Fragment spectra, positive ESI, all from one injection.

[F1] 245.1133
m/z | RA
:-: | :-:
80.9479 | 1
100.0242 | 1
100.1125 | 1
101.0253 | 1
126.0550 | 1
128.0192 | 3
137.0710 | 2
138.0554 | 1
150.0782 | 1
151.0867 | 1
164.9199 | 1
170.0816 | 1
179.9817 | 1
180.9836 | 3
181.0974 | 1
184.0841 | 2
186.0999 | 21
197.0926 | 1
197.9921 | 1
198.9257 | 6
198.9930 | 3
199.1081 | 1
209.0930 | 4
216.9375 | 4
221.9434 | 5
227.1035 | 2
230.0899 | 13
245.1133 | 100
Likely Palythine, COC1=C(NCC(=O)O)CC(O)(CO)CC1=N (C10H16N2O5, [M+H]+). Class: Carboxylic acids and derivatives. RT 0.8 min.
Annotated peaks: 126.0550 C6H8NO2+; 137.0710 C7H9N2O+; 138.0554 C7H8NO2+; 170.0816 C8H12NO3+ (*C1=C(OC)C(=N)CC(O)(CO)C1); 199.1081 C9H15N2O3+ (loss of CH2O2); 209.0930 C10H13N2O3+ (loss of 2 H2O); 227.1035 C10H15N2O4+ (loss of H2O); 230.0899 C9H14N2O5+•; 245.1133 C10H17N2O5+ (precursor)
Ranked candidates for C10H16N2O5 [M+H]+: Palythine, COC1=C(NCC(=O)O)CC(O)(CO)CC1=N 75%; something else 25%

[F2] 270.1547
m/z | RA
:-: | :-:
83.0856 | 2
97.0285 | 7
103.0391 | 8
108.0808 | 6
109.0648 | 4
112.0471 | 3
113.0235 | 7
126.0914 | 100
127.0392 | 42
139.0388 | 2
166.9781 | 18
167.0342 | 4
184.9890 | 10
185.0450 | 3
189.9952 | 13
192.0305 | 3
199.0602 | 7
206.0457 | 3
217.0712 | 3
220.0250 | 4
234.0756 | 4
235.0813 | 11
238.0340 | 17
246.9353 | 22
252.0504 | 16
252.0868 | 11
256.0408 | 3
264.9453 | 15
No formula scored well. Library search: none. RT 0.8 min.

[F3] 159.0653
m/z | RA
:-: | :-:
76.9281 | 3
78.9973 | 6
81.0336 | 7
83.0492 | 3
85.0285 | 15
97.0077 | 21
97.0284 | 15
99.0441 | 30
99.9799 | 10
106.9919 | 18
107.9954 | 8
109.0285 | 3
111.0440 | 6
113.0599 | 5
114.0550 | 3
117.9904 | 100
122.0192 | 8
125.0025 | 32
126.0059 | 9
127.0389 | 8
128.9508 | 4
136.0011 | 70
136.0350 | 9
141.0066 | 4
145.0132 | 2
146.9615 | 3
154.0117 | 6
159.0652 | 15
Ion formula probably C7H11O4+. Possibly formed in the source. Much of the strong signal is not assigned to this ion. RT 0.8 min.

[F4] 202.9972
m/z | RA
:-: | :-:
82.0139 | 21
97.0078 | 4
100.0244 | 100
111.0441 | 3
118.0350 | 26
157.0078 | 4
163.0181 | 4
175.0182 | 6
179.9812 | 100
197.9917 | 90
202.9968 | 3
Reads as magnesium adduct ion (MgC4H7N2O4S+). RT 0.8 min.

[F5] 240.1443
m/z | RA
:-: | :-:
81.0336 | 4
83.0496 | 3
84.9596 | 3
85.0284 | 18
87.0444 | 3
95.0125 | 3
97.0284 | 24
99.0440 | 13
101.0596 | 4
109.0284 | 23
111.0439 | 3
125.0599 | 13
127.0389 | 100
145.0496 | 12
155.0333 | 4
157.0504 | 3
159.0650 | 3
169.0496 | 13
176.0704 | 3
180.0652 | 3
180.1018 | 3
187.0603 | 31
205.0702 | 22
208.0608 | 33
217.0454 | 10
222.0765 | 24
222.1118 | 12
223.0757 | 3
Ion formula probably C9H22NO6+. The call may need more than this one scan. RT 0.8 min.
Annotated peaks: 81.0336 C5H5O+; 85.0284 C4H5O2+; 97.0284 C5H5O2+; 99.0440 C5H7O2+; 101.0596 C5H9O2+; 109.0284 C6H5O2+; 125.0599 C7H9O2+; 127.0389 C6H7O3+; 145.0496 C6H9O4+ (loss of C3H13NO2)
Ranked candidates for C9H18O6 [M+NH4]+: 2-(hydroxymethyl)-6-propan-2-yloxyoxane-3,4,5-triol, CC(C)OC1OC(CO)C(O)C(O)C1O 21%; 2-(hydroxymethyl)-6-propoxyoxane-3,4,5-triol, CCCOC1OC(CO)C(O)C(O)C1O 12%; something else 67%

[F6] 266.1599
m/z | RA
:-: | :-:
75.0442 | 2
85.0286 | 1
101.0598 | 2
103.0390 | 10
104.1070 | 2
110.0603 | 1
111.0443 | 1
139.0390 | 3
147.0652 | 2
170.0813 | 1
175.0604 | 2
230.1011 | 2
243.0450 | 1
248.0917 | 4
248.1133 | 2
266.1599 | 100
Precursor loses C6H10O5 to 104.1070. By mass alone: 147.0652 C6H11O4+, 104.1070 C5H14NO+, 103.0390 C4H7O3+, 101.0598 C5H9O2+, 75.0442 C3H7O2+. Possible markers: 104.1070 (choline). No formula scored well. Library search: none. RT 0.9 min.

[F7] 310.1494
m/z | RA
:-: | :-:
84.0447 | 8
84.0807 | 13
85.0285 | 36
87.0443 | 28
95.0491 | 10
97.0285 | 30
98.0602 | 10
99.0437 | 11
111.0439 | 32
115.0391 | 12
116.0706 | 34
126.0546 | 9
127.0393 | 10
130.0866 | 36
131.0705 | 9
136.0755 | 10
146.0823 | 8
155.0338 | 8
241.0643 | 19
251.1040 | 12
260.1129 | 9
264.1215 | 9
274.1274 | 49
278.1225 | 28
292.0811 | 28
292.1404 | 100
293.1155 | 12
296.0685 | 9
Ion C12H24NO8+, likely [M+H]+ of C12H23NO8; structure open. RT 0.9 min.
Annotated peaks: 84.0447 C4H6NO+; 84.0807 C5H10N+; 85.0285 C4H5O2+; 87.0443 C4H7O2+; 95.0491 C6H7O+; 97.0285 C5H5O2+; 98.0602 C5H8NO+; 99.0437 C5H7O2+; 111.0439 C6H7O2+; 115.0391 C5H7O3+; 116.0706 C5H10NO2+; 126.0546 C6H8NO2+; 127.0393 C6H7O3+; 130.0866 C6H12NO2+; 131.0705 C6H11O3+; 136.0755 C8H10NO+; 155.0338 C7H7O4+; 260.1129 C11H18NO6+ (loss of CH6O2); 274.1274 C12H20NO6+ (loss of 2 H2O); 278.1225 C11H20NO7+ (loss of CH4O)

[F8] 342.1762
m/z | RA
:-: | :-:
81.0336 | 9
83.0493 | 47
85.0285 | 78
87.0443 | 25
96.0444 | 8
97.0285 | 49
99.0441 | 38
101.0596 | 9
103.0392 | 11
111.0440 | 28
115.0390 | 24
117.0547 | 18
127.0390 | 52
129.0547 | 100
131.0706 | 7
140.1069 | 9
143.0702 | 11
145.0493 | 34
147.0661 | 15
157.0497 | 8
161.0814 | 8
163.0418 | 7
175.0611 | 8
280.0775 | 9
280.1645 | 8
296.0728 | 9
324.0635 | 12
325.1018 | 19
Ion C13H28NO9+, likely [M+NH4]+ of C13H24O9; structure open. RT 0.9 min.
Annotated peaks: 81.0336 C5H5O+; 83.0493 C5H7O+; 85.0285 C4H5O2+; 87.0443 C4H7O2+; 97.0285 C5H5O2+; 99.0441 C5H7O2+; 101.0596 C5H9O2+; 103.0392 C4H7O3+; 111.0440 C6H7O2+; 115.0390 C5H7O3+; 117.0547 C5H9O3+; 127.0390 C6H7O3+; 129.0547 C6H9O3+; 131.0706 C6H11O3+; 143.0702 C7H11O3+; 145.0493 C6H9O4+; 147.0661 C6H11O4+; 157.0497 C7H9O4+; 161.0814 C7H13O4+

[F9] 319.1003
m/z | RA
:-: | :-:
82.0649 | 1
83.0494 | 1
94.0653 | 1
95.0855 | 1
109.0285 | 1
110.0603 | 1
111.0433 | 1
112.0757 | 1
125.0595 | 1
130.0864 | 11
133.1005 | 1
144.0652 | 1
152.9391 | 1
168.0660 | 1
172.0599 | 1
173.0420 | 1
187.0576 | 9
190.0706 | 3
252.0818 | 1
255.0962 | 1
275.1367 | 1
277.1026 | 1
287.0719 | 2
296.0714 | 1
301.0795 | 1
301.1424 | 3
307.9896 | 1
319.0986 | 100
Ion formula C11H20NaO9+; adduct and structure open. Another ion of the same compound would help confirm this. RT 0.9 min.

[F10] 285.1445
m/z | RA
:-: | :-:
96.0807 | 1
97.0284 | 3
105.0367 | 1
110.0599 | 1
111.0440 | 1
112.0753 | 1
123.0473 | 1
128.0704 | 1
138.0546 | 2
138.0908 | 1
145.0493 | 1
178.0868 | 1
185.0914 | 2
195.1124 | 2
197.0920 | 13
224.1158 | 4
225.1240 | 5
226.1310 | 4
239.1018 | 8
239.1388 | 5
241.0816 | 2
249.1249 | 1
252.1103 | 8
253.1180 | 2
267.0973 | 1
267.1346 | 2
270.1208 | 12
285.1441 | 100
Likely Palythene, CC=CNC1=C(OC)C(=NCC(=O)O)CC(O)(CO)C1 (C13H20N2O5, [M+H]+). Class: Carboxylic acids and derivatives. RT 0.9 min.
Annotated peaks: 96.0807 C6H10N+; 97.0284 C5H5O2+; 110.0599 C6H8NO+; 111.0440 C6H7O2+; 112.0753 C6H10NO+; 128.0704 C6H10NO2+; 138.0546 C7H8NO2+; 138.0908 C8H12NO+; 145.0493 C6H9O4+; 178.0868 C10H12NO2+; 185.0914 C8H13N2O3+; 195.1124 C10H15N2O2+ (loss of C3H6O3); 197.0920 C9H13N2O3+ (loss of C4H8O2); 224.1158 C11H16N2O3+•; 225.1240 C11H17N2O3+ (*N=C1CC(O)(CO)CC(NC=CC)=C1OC); 226.1310 C11H18N2O3+•; 239.1018 C11H15N2O4+ (loss of C2H6O); 239.1388 C12H19N2O3+ (loss of CH2O2); 241.0816 C10H13N2O5+ (loss of C3H8); 252.1103 C12H16N2O4+•; 253.1180 C12H17N2O4+ (loss of CH4O); 267.1346 C13H19N2O4+ (loss of H2O); 270.1208 C12H18N2O5+•; 285.1441 C13H21N2O5+ (precursor)
Ranked candidates for C13H20N2O5 [M+H]+: Palythene, CC=CNC1=C(OC)C(=NCC(=O)O)CC(O)(CO)C1 75%; something else 25%

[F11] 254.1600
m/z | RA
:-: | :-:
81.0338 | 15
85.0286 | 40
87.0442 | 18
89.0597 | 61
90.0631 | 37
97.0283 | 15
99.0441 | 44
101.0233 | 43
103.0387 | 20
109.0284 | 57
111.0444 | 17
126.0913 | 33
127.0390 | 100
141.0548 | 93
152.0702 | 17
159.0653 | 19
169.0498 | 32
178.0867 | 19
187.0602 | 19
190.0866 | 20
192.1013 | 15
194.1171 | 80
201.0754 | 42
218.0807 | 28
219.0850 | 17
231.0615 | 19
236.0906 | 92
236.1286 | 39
By mass alone: 89.0597 C4H9O2+. Possible markers: 89.0597 (polyethylene glycol unit). No formula scored well. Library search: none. RT 0.9 min.

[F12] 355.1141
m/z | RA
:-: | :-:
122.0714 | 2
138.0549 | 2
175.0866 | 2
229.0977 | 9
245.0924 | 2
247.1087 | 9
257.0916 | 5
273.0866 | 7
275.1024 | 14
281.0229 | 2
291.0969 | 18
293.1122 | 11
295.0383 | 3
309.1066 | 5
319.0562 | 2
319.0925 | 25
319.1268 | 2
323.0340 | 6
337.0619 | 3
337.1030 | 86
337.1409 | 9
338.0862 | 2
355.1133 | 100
Ion C15H19N2O8+, likely [M+H]+ of C15H18N2O8; structure open. RT 0.9 min.
Annotated peaks: 229.0977 C13H13N2O2+; 247.1087 C13H15N2O3+; 257.0916 C14H13N2O3+ (loss of CH6O5); 273.0866 C14H13N2O4+ (loss of CH6O4); 275.1024 C14H15N2O4+ (loss of CH4O4); 291.0969 C14H15N2O5+ (loss of CH2O2 + H2O); 293.1122 C14H17N2O5+ (loss of CH2O3); 319.0925 C15H15N2O6+ (loss of 2 H2O); 337.1030 C15H17N2O7+ (loss of H2O); 355.1133 C15H19N2O8+ (precursor)
Ranked candidates for C15H18N2O8 [M+H]+: O=C(O)CCCC(NC=CC1=CC(C(=O)O)=NC(C(=O)O)C1)C(=O)O (in silico) 8%; Nc1c(CC(=O)O)c(N)c(CC(=O)O)c(CC(=O)O)c1CCC(=O)O 4%; Nc1c(CCC(=O)O)c(CC(=O)O)c(N)c(CC(=O)O)c1CC(=O)O 3%; something else 85%

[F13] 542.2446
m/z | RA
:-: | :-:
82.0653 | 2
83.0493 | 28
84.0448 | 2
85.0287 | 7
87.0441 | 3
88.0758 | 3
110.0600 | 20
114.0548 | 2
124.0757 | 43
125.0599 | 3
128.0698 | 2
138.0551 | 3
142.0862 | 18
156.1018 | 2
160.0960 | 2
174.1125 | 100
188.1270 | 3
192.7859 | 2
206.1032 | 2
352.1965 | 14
Ion C22H40NO14+, likely [M+H]+ of C22H39NO14; structure open. Class: Organooxygen compounds. RT 1.0 min.
Annotated peaks: 83.0493 C5H7O+; 85.0287 C4H5O2+; 110.0600 C6H8NO+; 124.0757 C7H10NO+; 142.0862 C7H12NO2+; 174.1125 C8H16NO3+; 352.1965 C15H30NO8+

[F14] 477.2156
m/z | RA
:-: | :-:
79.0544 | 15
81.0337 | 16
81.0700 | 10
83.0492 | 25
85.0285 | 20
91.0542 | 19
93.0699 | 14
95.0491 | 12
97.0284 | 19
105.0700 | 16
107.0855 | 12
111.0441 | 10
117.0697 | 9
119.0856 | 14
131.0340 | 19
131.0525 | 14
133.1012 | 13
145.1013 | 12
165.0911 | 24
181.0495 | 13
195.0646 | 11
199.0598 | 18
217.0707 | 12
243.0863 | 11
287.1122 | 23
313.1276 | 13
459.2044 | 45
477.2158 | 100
Precursor loses H2O to 459.2044. By mass alone: 145.1013 C11H13+, 131.0340 C5H7O4+, 119.0856 C9H11+, 117.0697 C9H9+, 111.0441 C6H7O2+, 107.0855 C8H11+, 105.0700 C8H9+, 97.0284 C5H5O2+, 95.0491 C6H7O+, 93.0699 C7H9+, 91.0542 C7H7+, 85.0285 C4H5O2+, 83.0492 C5H7O+, 81.0700 C6H9+, 81.0337 C5H5O+, 79.0544 C6H7+. Possible markers: 91.0542 (benzyl or tropylium). Candidate ion formulas, none certain: C22H37O9S+ 0.34. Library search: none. RT 1.0 min.

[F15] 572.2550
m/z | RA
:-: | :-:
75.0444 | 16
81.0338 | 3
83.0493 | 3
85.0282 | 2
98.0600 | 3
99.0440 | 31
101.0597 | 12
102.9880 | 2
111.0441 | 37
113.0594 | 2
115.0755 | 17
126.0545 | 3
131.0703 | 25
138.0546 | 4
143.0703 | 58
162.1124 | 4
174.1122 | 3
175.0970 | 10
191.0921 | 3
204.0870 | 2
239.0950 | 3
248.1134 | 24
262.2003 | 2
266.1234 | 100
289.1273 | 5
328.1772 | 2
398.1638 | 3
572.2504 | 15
Ion formula probably C23H42NO15+. RT 1.0 min.
Annotated peaks: 75.0444 C3H7O2+; 99.0440 C5H7O2+; 101.0597 C5H9O2+; 111.0441 C6H7O2+; 115.0755 C6H11O2+; 131.0703 C6H11O3+; 138.0546 C7H8NO2+; 143.0703 C7H11O3+; 162.1124 C7H16NO3+; 175.0970 C8H15O4+; 248.1134 C10H18NO6+; 266.1234 C10H20NO7+; 289.1273 C13H21O7+; 572.2504 C23H42NO15+ (precursor)

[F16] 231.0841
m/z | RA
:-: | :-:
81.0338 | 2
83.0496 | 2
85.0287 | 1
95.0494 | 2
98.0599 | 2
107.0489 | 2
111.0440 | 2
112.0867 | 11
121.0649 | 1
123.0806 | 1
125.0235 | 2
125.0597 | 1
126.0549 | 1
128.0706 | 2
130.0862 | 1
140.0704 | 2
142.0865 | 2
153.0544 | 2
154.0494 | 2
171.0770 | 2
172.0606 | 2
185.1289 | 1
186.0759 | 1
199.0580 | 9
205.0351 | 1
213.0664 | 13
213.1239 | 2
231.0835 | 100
Ion C8H16NaO6+, likely [M+Na]+ of C8H16O6; structure open. RT 1.0 min.

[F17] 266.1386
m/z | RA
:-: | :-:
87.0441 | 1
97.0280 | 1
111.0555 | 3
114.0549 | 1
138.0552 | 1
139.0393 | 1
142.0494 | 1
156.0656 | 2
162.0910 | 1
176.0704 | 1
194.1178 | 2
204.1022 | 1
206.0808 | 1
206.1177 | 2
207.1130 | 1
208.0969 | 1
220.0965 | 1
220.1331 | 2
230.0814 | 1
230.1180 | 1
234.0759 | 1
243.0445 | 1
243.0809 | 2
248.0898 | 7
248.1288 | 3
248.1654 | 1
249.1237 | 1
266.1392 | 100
Ion formula probably C14H20NO4+. RT 1.0 min.
Annotated peaks: 87.0441 C4H7O2+; 97.0280 C5H5O2+; 114.0549 C5H8NO2+; 138.0552 C7H8NO2+; 139.0393 C7H7O3+; 142.0494 C6H8NO3+; 156.0656 C7H10NO3+; 162.0910 C10H12NO+; 176.0704 C10H10NO2+ (loss of C4H10O2); 194.1178 C11H16NO2+ (loss of C3H4O2); 204.1022 C12H14NO2+ (loss of C2H6O2); 206.0808 C11H12NO3+ (loss of C3H8O); 206.1177 C12H16NO2+ (loss of C2H4O2); 208.0969 C11H14NO3+ (loss of C3H6O); 220.0965 C12H14NO3+ (loss of C2H6O); 220.1331 C13H18NO2+ (loss of CH2O2); 230.1180 C14H16NO2+ (loss of 2 H2O); 248.1288 C14H18NO3+ (loss of H2O); 266.1392 C14H20NO4+ (precursor)

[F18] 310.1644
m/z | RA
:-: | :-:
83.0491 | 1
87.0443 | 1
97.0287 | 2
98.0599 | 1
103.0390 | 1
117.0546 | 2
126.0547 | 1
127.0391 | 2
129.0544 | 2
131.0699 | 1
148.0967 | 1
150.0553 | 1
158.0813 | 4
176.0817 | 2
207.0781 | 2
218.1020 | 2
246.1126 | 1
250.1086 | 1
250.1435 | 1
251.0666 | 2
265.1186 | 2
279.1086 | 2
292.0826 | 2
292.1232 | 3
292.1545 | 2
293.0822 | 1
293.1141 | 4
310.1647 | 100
Ion formula probably C16H24NO5+. RT 1.0 min.
Annotated peaks: 83.0491 C5H7O+; 87.0443 C4H7O2+; 97.0287 C5H5O2+; 98.0599 C5H8NO+; 103.0390 C4H7O3+; 117.0546 C5H9O3+; 126.0547 C6H8NO2+; 127.0391 C6H7O3+; 129.0544 C6H9O3+; 131.0699 C6H11O3+; 148.0967 C6H14NO3+; 150.0553 C8H8NO2+; 158.0813 C7H12NO3+; 218.1020 C9H16NO5+ (loss of C7H8); 246.1126 C14H16NO3+ (loss of C2H8O2); 250.1435 C14H20NO3+ (loss of C2H4O2); 292.1545 C16H22NO4+ (loss of H2O); 310.1647 C16H24NO5+ (precursor)

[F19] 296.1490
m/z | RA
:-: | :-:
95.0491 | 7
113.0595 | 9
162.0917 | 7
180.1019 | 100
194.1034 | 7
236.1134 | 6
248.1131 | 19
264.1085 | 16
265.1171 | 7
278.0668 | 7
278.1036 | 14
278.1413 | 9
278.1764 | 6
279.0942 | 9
Ion formula probably C15H22NO5+. RT 1.0 min.
Annotated peaks: 95.0491 C6H7O+; 113.0595 C6H9O2+; 162.0917 C10H12NO+; 180.1019 C10H14NO2+

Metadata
Source given for the study: environmental samples
Mass spectrometer: Q Exactive
Extract: solid phase extraction (PPL), methanol
Material: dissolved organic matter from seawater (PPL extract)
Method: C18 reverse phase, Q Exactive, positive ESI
Dataset: Lab ETNP 2017 and 2018
Accession: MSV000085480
